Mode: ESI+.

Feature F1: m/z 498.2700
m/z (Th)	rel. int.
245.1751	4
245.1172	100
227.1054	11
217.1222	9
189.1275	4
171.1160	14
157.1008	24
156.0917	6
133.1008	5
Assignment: C25H40NO9+; most likely C25H36O9 as [M+NH4]+. No structure assigned. Confidence 0.87. Observed at 2.5 min.
Peak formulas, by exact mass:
  245.1751 C13H25O4+
  245.1172 C15H17O3+
  227.1054 C15H15O2+
  217.1222 C14H17O2+
  171.1160 C13H15+
  157.1008 C12H13+
  133.1008 C10H13+

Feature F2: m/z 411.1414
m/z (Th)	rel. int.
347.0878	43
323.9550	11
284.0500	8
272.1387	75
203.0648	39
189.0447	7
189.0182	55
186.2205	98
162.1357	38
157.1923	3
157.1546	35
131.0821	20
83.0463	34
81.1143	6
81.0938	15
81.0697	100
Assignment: Ion formula probably C21H24NaO7+. A better scan would help confirm this. Confidence 0.78. Observed at 2.4 min.
Peak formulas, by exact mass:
  83.0463 C3H8NaO+
  81.0697 C6H9+

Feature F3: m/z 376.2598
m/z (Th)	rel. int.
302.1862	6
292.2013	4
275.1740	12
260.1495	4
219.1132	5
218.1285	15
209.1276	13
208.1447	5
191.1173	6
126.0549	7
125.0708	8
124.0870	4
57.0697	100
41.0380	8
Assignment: Likely CC(C)(C)C(=O)Nc1cc(NC(=O)C(C)(C)C)cc(NC(=O)C(C)(C)C)c1 (C21H33N3O3, [M+H]+). Confidence 0.73. Observed at 2.3 min.
Peak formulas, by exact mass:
  302.1862 C17H24N3O2+
  292.2013 C16H26N3O2+
  275.1740 C16H23N2O2+
  219.1132 C12H15N2O2+
  218.1285 C12H16N3O+
  209.1276 C11H17N2O2+
  208.1447 C11H18N3O+
  191.1173 C11H15N2O+
  126.0549 C6H8NO2+
  125.0708 C6H9N2O+
  124.0870 C6H10N3+
  57.0697 C4H9+
  41.0380 C3H5+
Possible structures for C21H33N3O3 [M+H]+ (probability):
  CC(C)(C)C(=O)Nc1cc(NC(=O)C(C)(C)C)cc(NC(=O)C(C)(C)C)c1 (0.73)
  not listed (0.27)

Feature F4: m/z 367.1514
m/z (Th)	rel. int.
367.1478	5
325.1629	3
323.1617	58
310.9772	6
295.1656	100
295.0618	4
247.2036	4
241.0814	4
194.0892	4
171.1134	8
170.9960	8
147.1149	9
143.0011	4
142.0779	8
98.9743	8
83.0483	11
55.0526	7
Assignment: Ion formula probably C20H24NaO5+. Confidence 0.56. Observed at 2.5 min.
Peak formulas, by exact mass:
  367.1478 C20H24NaO5+ (precursor)
  323.1617 C19H24NaO3+
  295.1656 C18H24NaO2+
  83.0483 C5H7O+
Possible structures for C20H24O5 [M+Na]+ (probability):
  CC(C)c1cc2c(c(=O)oc1=O)C13CCCC(C)(C)C1CC2OC3=O (0.39)
  not listed (0.61)

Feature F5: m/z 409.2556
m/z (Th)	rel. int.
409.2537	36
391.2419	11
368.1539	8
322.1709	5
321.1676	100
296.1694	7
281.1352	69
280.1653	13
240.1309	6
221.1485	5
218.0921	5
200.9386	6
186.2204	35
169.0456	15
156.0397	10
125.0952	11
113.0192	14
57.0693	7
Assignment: Fragments with one fitting formula: 57.0693 C4H9+. Formula: undetermined. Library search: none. Observed at 2.6 min.

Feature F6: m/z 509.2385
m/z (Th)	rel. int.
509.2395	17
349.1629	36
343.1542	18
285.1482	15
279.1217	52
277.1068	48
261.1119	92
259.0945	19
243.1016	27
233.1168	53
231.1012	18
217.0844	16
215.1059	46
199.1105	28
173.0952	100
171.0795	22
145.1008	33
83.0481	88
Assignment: [M+H]+ of C26H36O10; best candidate, uncertain: Nortrilobolide, CC=C(C)C(=O)OC1CC2C(=C1C)C1OC(=O)C(C)(O)C1(O)C(OC(=O)CCC)CC2(C)OC(C)=O. Confidence 0.53. Observed at 2.6 min.
Peak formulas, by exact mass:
  509.2395 C26H37O10+ (precursor)
  349.1629 C19H25O6+
  343.1542 C20H23O5+
  285.1482 C18H21O3+
  279.1217 C15H19O5+
  277.1068 C15H17O5+
  261.1119 C15H17O4+
  259.0945 C15H15O4+
  243.1016 C15H15O3+
  233.1168 C14H17O3+
  231.1012 C14H15O3+
  217.0844 C13H13O3+
  215.1059 C14H15O2+
  199.1105 C14H15O+
  173.0952 C12H13O+
  171.0795 C12H11O+
  145.1008 C11H13+
  83.0481 C5H7O+
Possible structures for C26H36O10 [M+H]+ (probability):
  Nortrilobolide, CC=C(C)C(=O)OC1CC2C(=C1C)C1OC(=O)C(C)(O)C1(O)C(OC(=O)CCC)CC2(C)OC(C)=O (0.53)
  not listed (0.47)

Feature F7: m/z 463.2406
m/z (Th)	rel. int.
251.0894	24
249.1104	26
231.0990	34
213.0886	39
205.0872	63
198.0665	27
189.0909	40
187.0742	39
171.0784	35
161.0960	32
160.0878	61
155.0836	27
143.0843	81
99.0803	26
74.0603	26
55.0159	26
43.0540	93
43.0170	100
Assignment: Fragments with one fitting formula: 74.0603 C3H8NO+, 43.0540 C3H7+, 43.0170 C2H3O+. Formula: undetermined. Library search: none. Observed at 2.6 min.

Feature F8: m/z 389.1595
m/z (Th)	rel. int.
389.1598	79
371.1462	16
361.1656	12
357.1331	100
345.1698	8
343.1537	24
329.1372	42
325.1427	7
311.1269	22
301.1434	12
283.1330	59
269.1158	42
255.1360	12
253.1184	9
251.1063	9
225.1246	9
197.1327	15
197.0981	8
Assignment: Ion formula probably C21H25O7+. A better scan would help confirm this. Confidence 0.81. Observed at 2.4 min.
Peak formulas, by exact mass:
  389.1598 C21H25O7+ (precursor)
  371.1462 C21H23O6+
  361.1656 C20H25O6+
  357.1331 C20H21O6+
  345.1698 C20H25O5+
  343.1537 C20H23O5+
  329.1372 C19H21O5+
  325.1427 C20H21O4+
  311.1269 C19H19O4+
  301.1434 C18H21O4+
  283.1330 C18H19O3+
  269.1158 C17H17O3+
  255.1360 C17H19O2+
  251.1063 C17H15O2+
  197.1327 C15H17+

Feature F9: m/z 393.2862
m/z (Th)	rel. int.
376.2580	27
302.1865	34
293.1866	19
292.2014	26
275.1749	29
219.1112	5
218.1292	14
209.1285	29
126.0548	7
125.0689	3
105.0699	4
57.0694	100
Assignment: Likely CC(C)(C)C(=O)Nc1cc(NC(=O)C(C)(C)C)cc(NC(=O)C(C)(C)C)c1 (C21H33N3O3, [M+NH4]+). Confidence 0.71. Observed at 2.3 min.
Peak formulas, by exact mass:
  376.2580 C21H34N3O3+
  302.1865 C19H26O3+•
  293.1866 C16H25N2O3+
  292.2014 C16H26N3O2+
  275.1749 C16H23N2O2+
  219.1112 C12H15N2O2+
  218.1292 C12H16N3O+
  209.1285 C11H17N2O2+
  126.0548 C6H8NO2+
  57.0694 C4H9+
Possible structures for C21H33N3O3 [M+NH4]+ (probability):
  CC(C)(C)C(=O)Nc1cc(NC(=O)C(C)(C)C)cc(NC(=O)C(C)(C)C)c1 (0.71)
  CC(C)(C)C(=O)Nc1cccc(NC(=O)C(C)(C)C)c1NC(=O)C(C)(C)C (0.04)
  not listed (0.25)

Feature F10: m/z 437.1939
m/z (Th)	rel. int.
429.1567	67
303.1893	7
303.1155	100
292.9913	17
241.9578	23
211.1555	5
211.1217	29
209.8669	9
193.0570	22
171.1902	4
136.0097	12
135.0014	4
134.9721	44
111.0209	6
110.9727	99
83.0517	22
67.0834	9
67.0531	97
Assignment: Ion formula probably C24H30NaO6+. A better scan would help confirm this. Some main peaks are unassigned, so the spectrum may be mixed. Observed at 2.4 min.

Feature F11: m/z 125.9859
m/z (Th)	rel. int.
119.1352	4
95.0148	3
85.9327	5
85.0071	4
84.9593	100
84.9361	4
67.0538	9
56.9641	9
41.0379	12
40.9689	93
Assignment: Reads as inorganic or metal-containing ion. Confidence 0.80. Observed at 2.3 min.

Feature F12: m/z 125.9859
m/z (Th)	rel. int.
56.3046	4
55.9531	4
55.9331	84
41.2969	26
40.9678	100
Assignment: Reads as inorganic or metal-containing ion. A better scan would help confirm this. Confidence 0.75. Observed at 2.6 min.

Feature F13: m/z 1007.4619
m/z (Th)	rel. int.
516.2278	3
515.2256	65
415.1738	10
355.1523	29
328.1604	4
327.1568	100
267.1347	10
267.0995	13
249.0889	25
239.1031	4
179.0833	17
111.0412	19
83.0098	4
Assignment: Ion formula probably C52H72NaO18+. Confidence 0.85. Observed at 2.7 min.
Peak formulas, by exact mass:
  267.1347 C16H20NaO2+
  239.1031 C14H16NaO2+
  111.0412 C4H8NaO2+
  83.0098 C2H4NaO2+

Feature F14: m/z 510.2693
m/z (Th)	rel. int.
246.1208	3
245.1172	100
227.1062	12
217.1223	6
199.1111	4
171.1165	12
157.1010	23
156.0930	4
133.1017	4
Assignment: C26H40NO9+; most likely C26H36O9 as [M+NH4]+. No structure assigned. Confidence 0.83. Observed at 2.7 min.
Peak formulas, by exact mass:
  245.1172 C15H17O3+
  227.1062 C15H15O2+
  217.1223 C14H17O2+
  171.1165 C13H15+
  157.1010 C12H13+
  133.1017 C10H13+

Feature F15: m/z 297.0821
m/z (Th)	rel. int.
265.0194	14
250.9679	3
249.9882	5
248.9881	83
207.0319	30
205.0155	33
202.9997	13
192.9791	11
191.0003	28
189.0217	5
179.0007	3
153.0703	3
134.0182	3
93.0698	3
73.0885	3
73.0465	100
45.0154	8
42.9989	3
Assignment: Reads as siloxane background ion. Confidence 0.95. Observed at 2.6 min.

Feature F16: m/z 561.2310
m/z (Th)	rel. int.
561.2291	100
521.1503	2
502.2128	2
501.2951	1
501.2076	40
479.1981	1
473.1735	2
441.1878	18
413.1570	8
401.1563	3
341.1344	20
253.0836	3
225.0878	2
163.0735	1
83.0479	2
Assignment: Ion formula probably C29H37O11+. A better scan would help confirm this. Confidence 0.79. Observed at 2.4 min.
Peak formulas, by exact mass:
  561.2291 C29H37O11+ (precursor)
  501.2076 C27H33O9+
  441.1878 C25H29O7+
  413.1570 C23H25O7+
  401.1563 C22H25O7+
  253.0836 C16H13O3+
  83.0479 C5H7O+

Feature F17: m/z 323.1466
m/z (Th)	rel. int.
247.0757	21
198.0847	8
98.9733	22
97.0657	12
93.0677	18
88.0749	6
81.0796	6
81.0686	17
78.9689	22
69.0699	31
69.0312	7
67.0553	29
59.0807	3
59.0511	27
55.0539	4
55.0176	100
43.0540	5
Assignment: Ion formula probably C15H24NaO6+. A better scan would help confirm this. Confidence 0.76. Observed at 2.3 min.
Peak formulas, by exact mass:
  97.0657 C6H9O+
  81.0686 C6H9+
  69.0699 C5H9+
  69.0312 C2H6NaO+
  55.0176 C3H3O+
  43.0540 C3H7+
Possible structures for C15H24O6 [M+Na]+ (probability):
  2-[2-(2-prop-2-enoyloxypropoxy)propoxy]propyl prop-2-enoate, C=CC(=O)OCC(C)OCC(C)OCC(C)OC(=O)C=C (0.25)
  C=CC(=O)OC(C)COCC(C)OCC(C)OC(=O)C=C (0.04)
  C=CC(=O)OCCOCC(C)(C)COCCOC(=O)C=C (0.03)
  not listed (0.68)

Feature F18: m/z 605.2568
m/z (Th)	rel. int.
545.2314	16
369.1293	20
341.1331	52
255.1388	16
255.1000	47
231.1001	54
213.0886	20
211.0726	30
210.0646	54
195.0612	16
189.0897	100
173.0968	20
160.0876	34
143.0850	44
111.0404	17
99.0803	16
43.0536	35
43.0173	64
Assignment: Ion formula probably C31H41O12+. A better scan would help confirm this. Confidence 0.68. Observed at 2.6 min.
Peak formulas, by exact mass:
  255.1388 C17H19O2+
  255.1000 C16H15O3+
  231.1001 C14H15O3+
  189.0897 C12H13O2+
  173.0968 C12H13O+
  160.0876 C11H12O+•
  143.0850 C11H11+
  99.0803 C6H11O+
  43.0536 C3H7+
  43.0173 C2H3O+

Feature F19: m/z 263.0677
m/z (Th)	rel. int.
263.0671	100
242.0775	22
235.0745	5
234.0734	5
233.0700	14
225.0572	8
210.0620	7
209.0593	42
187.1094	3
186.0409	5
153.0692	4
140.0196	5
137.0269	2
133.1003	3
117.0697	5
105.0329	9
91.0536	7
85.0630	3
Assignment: Composition C15H12NaO3+; not identified further. A better scan would help confirm this. Observed at 2.2 min.

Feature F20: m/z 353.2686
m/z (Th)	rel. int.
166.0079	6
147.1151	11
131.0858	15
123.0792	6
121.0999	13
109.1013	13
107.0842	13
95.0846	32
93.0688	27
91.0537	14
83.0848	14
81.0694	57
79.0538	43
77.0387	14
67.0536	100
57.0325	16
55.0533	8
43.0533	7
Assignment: Probably MG 18:3, C21H36O4, as [M+H]+. Confidence 0.77. Observed at 2.4 min.
Peak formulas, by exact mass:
  131.0858 C10H11+
  123.0792 C8H11O+
  121.0999 C9H13+
  109.1013 C8H13+
  107.0842 C8H11+
  95.0846 C7H11+
  93.0688 C7H9+
  91.0537 C7H7+
  83.0848 C6H11+
  81.0694 C6H9+
  79.0538 C6H7+
  77.0387 C6H5+
  67.0536 C5H7+
  57.0325 C3H5O+
  55.0533 C4H7+
  43.0533 C3H7+

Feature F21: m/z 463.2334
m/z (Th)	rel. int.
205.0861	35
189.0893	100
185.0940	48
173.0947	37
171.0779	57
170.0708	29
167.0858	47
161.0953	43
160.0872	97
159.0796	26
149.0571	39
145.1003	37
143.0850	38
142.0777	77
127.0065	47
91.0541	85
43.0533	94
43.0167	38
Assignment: Ion formula probably C25H35O8+. A better scan would help confirm this. Confidence 0.75. Observed at 2.6 min.
Peak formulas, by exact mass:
  205.0861 C12H13O3+
  189.0893 C12H13O2+
  173.0947 C12H13O+
  167.0858 C13H11+
  161.0953 C11H13O+
  160.0872 C11H12O+•
  159.0796 C11H11O+
  145.1003 C11H13+
  143.0850 C11H11+
  142.0777 C11H10+•
  91.0541 C7H7+
  43.0533 C3H7+
  43.0167 C2H3O+

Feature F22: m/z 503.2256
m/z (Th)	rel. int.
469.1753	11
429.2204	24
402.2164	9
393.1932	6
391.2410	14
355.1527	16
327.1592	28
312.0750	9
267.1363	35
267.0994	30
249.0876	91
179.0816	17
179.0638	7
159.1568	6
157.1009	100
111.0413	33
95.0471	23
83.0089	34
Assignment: Ion formula probably C25H36NaO9+. Another ion of the same compound would help confirm this. Confidence 0.74. Observed at 2.6 min.
Peak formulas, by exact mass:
  429.2204 C23H34NaO6+
  355.1527 C19H24NaO5+
  327.1592 C20H23O4+
  249.0876 C15H14NaO2+
  157.1009 C12H13+
  111.0413 C4H8NaO2+
  95.0471 C4H8NaO+

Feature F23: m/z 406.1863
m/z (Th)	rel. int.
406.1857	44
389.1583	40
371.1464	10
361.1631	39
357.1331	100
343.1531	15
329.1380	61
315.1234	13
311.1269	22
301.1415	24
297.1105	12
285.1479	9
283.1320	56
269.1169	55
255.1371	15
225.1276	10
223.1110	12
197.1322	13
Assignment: Ion formula probably C21H28NO7+. Confidence 0.63. Observed at 2.3 min.
Peak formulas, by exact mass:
  406.1857 C21H28NO7+ (precursor)
  389.1583 C21H25O7+
  371.1464 C21H23O6+
  361.1631 C20H25O6+
  357.1331 C20H21O6+
  343.1531 C20H23O5+
  329.1380 C19H21O5+
  315.1234 C18H19O5+
  311.1269 C19H19O4+
  301.1415 C18H21O4+
  297.1105 C18H17O4+
  285.1479 C18H21O3+
  283.1320 C18H19O3+
  269.1169 C17H17O3+
  255.1371 C17H19O2+
  225.1276 C16H17O+
  223.1110 C16H15O+
  197.1322 C15H17+
Possible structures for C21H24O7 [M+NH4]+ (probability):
  Basiliolide B, C=CC1(C)CCC2C(C)(C(=O)OC)C3C=C4C=C(OC)OC(=O)C1C42OC3=O (0.29)
  COC(=O)C1C2C3(CCC(OC(C)=O)C2(C)C(=O)O3)C2=CCC3CC21CC3=O (0.13)
  not listed (0.58)

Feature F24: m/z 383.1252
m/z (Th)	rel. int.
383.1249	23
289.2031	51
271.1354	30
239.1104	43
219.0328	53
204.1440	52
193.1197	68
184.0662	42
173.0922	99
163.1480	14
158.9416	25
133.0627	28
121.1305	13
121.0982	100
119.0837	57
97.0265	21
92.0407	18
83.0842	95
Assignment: Fragments with one fitting formula: 163.1480 C12H19+, 83.0842 C6H11+. Formula: undetermined. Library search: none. Observed at 2.5 min.

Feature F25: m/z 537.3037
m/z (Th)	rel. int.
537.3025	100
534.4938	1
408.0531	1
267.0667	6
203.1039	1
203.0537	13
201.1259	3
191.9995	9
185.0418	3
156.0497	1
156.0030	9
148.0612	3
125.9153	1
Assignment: Ion formula probably C27H46NaO9+. A better scan would help confirm this. Confidence 0.73. Observed at 2.4 min.
Peak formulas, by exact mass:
  537.3025 C27H46NaO9+ (precursor)
  267.0667 C7H16NaO9+
  203.1039 C11H16NaO2+
  203.0537 C8H11O6+
  185.0418 C6H10NaO5+

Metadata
Source: Thapsia garganica
Preparation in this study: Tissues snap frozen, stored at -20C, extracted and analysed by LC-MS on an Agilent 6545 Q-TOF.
Study: Thapsia Chemical Defense
Keywords: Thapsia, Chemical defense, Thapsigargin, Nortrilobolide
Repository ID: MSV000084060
